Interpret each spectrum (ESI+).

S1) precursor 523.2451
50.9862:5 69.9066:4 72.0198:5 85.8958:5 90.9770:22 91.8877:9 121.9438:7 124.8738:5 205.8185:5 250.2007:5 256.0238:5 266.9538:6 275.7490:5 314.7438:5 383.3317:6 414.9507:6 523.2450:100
Ion formula C29H40KO6+; adduct and structure open. Another ion of the same compound would help confirm this. RT = 373 s

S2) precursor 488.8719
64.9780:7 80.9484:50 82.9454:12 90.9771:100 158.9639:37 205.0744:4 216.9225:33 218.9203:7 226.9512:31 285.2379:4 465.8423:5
Reads as inorganic or metal-containing ion. RT = 374 s

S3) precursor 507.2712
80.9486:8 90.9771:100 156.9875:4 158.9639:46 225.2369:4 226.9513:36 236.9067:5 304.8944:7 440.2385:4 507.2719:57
Ion formula C29H40NaO6+; adduct and structure open. Another ion of the same compound would help confirm this. Some main peaks are unassigned, so the spectrum may be mixed. RT = 374 s

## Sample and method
Sample origin: Homo sapiens
Mass spectrometer: Q Exactive
Material: blood plasma
Dataset: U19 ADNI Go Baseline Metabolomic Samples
